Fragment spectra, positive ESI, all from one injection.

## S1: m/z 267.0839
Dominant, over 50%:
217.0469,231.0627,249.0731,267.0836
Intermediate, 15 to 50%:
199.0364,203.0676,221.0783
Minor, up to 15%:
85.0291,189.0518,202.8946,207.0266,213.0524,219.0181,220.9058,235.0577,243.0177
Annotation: Best ion formula, uncertain: C11H16NaO6+. Another ion of the same compound would help confirm this. It comes off at 147 s.
Assigned peaks: 85.0291 C4H5O2+ loss of C7H11NaO4; 189.0518 C9H10NaO3+ loss of C2H6O3; 203.0676 C10H12NaO3+ loss of CH2O2 + H2O; 207.0266 C8H8NaO5+ loss of C3H8O; 221.0783 C10H14NaO4+ loss of CH2O2; 235.0577 C10H12NaO5+ loss of CH4O; 249.0731 C11H14NaO5+ loss of H2O; 267.0836 precursor

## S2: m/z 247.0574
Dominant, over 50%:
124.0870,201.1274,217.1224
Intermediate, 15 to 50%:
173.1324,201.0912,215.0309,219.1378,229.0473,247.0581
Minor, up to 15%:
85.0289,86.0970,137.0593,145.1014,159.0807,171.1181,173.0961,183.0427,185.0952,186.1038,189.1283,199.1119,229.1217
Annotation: Mass differences fit H2O to 229.0473, CH4O to 215.0309. Low-mass fragments fit 124.0870 C6H10N3+, 85.0289 C4H5O2+. It comes off at 154 s.

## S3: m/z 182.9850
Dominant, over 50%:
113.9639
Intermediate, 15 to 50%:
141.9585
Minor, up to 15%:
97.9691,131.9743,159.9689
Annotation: Reads as inorganic or metal-containing ion. It comes off at 147 s.

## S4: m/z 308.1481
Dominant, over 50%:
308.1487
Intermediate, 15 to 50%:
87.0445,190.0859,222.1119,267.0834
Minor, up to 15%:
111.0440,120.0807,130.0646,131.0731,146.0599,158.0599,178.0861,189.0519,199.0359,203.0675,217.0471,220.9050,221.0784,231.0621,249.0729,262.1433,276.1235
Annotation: Best ion formula, uncertain: C16H22NO5+. This scan alone may not settle the call. It comes off at 147 s.
Assigned peaks: 87.0445 C4H7O2+; 111.0440 C6H7O2+ loss of C10H15NO3; 120.0807 C8H10N+ loss of C8H12O5; 130.0646 C9H8N+ loss of C7H14O5; 146.0599 C9H8NO+ loss of C7H14O4; 158.0599 C10H8NO+ loss of C6H14O4; 178.0861 C10H12NO2+ loss of C6H10O3; 190.0859 C11H12NO2+ loss of C5H10O3; 222.1119 C12H16NO3+ loss of C4H6O2; 262.1433 C15H20NO3+ loss of CH2O2; 276.1235 C15H18NO4+ loss of CH4O; 308.1487 precursor

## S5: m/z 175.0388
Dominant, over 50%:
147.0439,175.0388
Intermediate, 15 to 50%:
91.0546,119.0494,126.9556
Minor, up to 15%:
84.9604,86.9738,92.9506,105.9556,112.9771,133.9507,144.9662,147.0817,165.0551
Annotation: Ion formula C10H7O3+; adduct and structure open. This scan alone may not settle the call. It comes off at 152 s.
Assigned peaks: 91.0546 C7H7+ loss of C3O3; 119.0494 C8H7O+ loss of C2O2; 147.0439 C9H7O2+ loss of CO; 175.0388 precursor

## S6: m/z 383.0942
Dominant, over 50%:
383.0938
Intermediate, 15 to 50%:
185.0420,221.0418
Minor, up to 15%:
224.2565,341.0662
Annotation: Ion C15H20NaO10+, likely [M+Na]+ of C15H20O10; structure open. It comes off at 146 s.
Chance of each structure for C15H20O10 [M+Na]+: Benzoic acid + 1O, 2MeO, O-Hex, COc1cc(C(=O)OC2OC(CO)C(O)C(O)C2O)cc(OC)c1O, p=0.13; Glucosyringic acid, COc1cc(C(=O)O)cc(OC)c1OC1OC(CO)C(O)C(O)C1O, p=0.08; COc1cc(C(=O)OC2OC(CO)C(O)C(O)C2O)cc(O)c1OC, p=0.08; something else, p=0.71
Assigned peaks: 185.0420 C6H10NaO5+ loss of C9H10O5; 221.0418 C9H10NaO5+ loss of C6H10O5; 383.0938 precursor

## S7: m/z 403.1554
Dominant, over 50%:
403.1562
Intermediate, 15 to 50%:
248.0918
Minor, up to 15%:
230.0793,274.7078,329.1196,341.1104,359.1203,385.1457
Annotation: Best ion formula, uncertain: C16H28NaO10+. This scan alone may not settle the call. It comes off at 155 s.

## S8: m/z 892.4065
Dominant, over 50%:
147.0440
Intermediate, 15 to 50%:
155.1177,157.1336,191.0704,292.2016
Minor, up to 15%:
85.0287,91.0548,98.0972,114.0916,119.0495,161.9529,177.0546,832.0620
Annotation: Best ion formula, uncertain: C43H62N3O17+. It comes off at 164 s.
Assigned peaks: 85.0287 C4H5O2+; 91.0548 C7H7+; 98.0972 C6H12N+; 114.0916 C6H12NO+; 119.0495 C8H7O+; 147.0440 C9H7O2+; 155.1177 C8H15N2O+; 157.1336 C8H17N2O+; 177.0546 C10H9O3+; 191.0704 C11H11O3+; 292.2016 C16H26N3O2+

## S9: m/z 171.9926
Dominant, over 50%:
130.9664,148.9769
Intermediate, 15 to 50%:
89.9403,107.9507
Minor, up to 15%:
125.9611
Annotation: Reads as inorganic or metal-containing ion. It comes off at 159 s.

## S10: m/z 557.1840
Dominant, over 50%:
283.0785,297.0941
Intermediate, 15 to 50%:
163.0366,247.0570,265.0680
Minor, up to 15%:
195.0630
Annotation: Best ion formula, uncertain: C23H34NaO14+. It comes off at 163 s.
Assigned peaks: 163.0366 C7H8NaO3+; 195.0630 C8H12NaO4+; 265.0680 C11H14NaO6+; 283.0785 C11H16NaO7+; 297.0941 C12H18NaO7+

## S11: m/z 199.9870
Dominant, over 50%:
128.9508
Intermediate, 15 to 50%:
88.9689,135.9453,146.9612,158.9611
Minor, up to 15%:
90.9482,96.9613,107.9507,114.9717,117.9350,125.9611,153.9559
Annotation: Reads as inorganic or metal-containing ion. It comes off at 159 s.

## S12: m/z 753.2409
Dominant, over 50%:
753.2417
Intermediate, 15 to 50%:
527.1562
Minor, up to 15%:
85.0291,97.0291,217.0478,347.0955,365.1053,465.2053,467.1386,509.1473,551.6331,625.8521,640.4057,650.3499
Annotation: Ion C29H46NaO21+, likely [M+Na]+ of C29H46O21; structure open. It comes off at 161 s.
Assigned peaks: 85.0291 C4H5O2+; 97.0291 C5H5O2+; 217.0478 C10H10NaO4+; 347.0955 C12H20NaO10+; 365.1053 C12H22NaO11+; 509.1473 C18H30NaO15+; 753.2417 precursor

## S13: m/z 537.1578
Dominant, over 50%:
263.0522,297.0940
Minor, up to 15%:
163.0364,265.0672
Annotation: Ion C23H30NaO13+, likely [M+Na]+ of C23H30O13; structure open. It comes off at 162 s.
Assigned peaks: 163.0364 C7H8NaO3+; 263.0522 C11H12NaO6+; 297.0940 C12H18NaO7+

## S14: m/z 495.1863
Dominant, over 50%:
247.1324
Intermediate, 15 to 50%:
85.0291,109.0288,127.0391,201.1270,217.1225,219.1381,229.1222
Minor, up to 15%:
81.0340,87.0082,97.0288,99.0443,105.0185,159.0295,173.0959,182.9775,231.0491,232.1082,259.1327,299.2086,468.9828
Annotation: Ion C24H31O11+, likely [M+H]+ of C24H30O11; structure open. It comes off at 154 s.
Assigned peaks: 81.0340 C5H5O+; 85.0291 C4H5O2+; 87.0082 C3H3O3+; 97.0288 C5H5O2+; 99.0443 C5H7O2+; 105.0185 C3H5O4+; 109.0288 C6H5O2+; 127.0391 C6H7O3+; 159.0295 C6H7O5+; 173.0959 C12H13O+; 182.9775 C3H3O9+; 201.1270 C14H17O+; 217.1225 C14H17O2+; 219.1381 C14H19O2+; 229.1222 C15H17O2+; 247.1324 C15H19O3+; 259.1327 C16H19O3+

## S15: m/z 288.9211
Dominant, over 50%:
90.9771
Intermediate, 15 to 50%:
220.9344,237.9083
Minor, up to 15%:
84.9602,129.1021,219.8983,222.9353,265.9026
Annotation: Reads as inorganic or metal-containing ion. It comes off at 157 s.

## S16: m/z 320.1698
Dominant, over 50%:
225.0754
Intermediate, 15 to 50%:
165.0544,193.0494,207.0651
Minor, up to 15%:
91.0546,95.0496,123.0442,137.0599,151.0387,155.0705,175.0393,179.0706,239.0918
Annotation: Best ion formula, uncertain: C14H26NO7+. It comes off at 163 s.
Assigned peaks: 91.0546 C7H7+; 95.0496 C6H7O+; 123.0442 C7H7O2+ loss of C7H19NO5; 137.0599 C8H9O2+ loss of C6H17NO5; 151.0387 C8H7O3+ loss of C6H19NO4; 155.0705 C8H11O3+ loss of C6H15NO4; 165.0544 C9H9O3+ loss of C5H17NO4; 175.0393 C10H7O3+ loss of C4H19NO4; 207.0651 C11H11O4+ loss of C3H15NO3; 225.0754 C11H13O5+ loss of C3H13NO2; 239.0918 C12H15O5+ loss of C2H11NO2

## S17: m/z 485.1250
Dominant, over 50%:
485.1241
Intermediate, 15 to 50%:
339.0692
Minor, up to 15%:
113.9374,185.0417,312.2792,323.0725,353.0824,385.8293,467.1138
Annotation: Mass differences fit C6H10O4 to 339.0692, C6H10O5 to 323.0725. It comes off at 149 s.

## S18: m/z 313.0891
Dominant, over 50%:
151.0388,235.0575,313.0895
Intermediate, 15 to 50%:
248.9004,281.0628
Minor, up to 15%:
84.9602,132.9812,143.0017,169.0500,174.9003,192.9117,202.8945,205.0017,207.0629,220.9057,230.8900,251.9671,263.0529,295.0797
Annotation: Best ion formula, uncertain: C12H18NaO8+. Another ion of the same compound would help confirm this. It comes off at 155 s.
Assigned peaks: 151.0388 C8H7O3+ loss of C4H11NaO5; 169.0500 C8H9O4+ loss of C4H9NaO4; 207.0629 C9H12NaO4+ loss of C3H6O4; 235.0575 C10H12NaO5+ loss of C2H6O3; 281.0628 C11H14NaO7+ loss of CH4O; 295.0797 C12H16NaO7+ loss of H2O; 313.0895 precursor

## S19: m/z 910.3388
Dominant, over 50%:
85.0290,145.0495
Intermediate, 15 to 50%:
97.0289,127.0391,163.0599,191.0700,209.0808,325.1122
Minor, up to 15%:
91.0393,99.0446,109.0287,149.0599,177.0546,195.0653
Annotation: Ion C35H60NO26+, likely [M+NH4]+ of C35H56O26; structure open. It comes off at 154 s.
Assigned peaks: 85.0290 C4H5O2+; 91.0393 C3H7O3+; 97.0289 C5H5O2+; 99.0446 C5H7O2+; 109.0287 C6H5O2+; 127.0391 C6H7O3+; 145.0495 C6H9O4+; 149.0599 C9H9O2+; 163.0599 C6H11O5+; 177.0546 C10H9O3+; 191.0700 C11H11O3+; 195.0653 C10H11O4+; 209.0808 C11H13O4+

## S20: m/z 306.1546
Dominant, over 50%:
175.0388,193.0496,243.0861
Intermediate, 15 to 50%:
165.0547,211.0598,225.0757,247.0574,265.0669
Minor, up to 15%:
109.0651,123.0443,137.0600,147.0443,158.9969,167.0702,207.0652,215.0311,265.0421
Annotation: Ion C13H24NO7+, likely [M+NH4]+ of C13H20O7; structure open. It comes off at 151 s.
Assigned peaks: 109.0651 C7H9O+ loss of C6H15NO6; 123.0443 C7H7O2+ loss of C6H17NO5; 137.0600 C8H9O2+ loss of C5H15NO5; 147.0443 C9H7O2+ loss of C4H17NO5; 165.0547 C9H9O3+ loss of C4H15NO4; 167.0702 C9H11O3+ loss of C4H13NO4; 175.0388 C10H7O3+ loss of C3H17NO4; 193.0496 C10H9O4+ loss of C3H15NO3; 207.0652 C11H11O4+ loss of C2H13NO3; 211.0598 C10H11O5+ loss of C3H13NO2; 225.0757 C11H13O5+ loss of C2H11NO2; 243.0861 C11H15O6+ loss of C2H9NO

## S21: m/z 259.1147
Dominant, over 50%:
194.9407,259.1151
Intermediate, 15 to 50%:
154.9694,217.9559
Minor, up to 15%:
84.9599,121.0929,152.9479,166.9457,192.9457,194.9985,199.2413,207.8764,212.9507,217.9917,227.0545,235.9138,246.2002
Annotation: Reads as inorganic or metal-containing ion. It comes off at 145 s.

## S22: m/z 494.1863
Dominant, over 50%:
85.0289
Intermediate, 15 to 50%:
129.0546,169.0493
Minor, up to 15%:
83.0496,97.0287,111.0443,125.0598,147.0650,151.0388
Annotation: Tentatively COc1cc(C(=O)O)ccc1OC1OC(CO)C(O)C(O)C1OC1OC(C)C(O)C(O)C1O or a related isomer (C20H28O13, [M+NH4]+). Class: Tannins. It comes off at 148 s.
Assigned peaks: 83.0496 C5H7O+; 85.0289 C4H5O2+; 97.0287 C5H5O2+; 111.0443 C6H7O2+; 125.0598 C7H9O2+; 129.0546 C6H9O3+; 147.0650 C6H11O4+; 151.0388 C8H7O3+; 169.0493 C8H9O4+

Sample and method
Source: Stachytarpheta cayennensis
Acquired on: Q Exactive
This injection: extract: methanol-water (4:1); latitude and longitude as deposited: 21.62 N, 158.01 W; method: C18 reverse phase, positive mode, Q Exactive; material: plant
Data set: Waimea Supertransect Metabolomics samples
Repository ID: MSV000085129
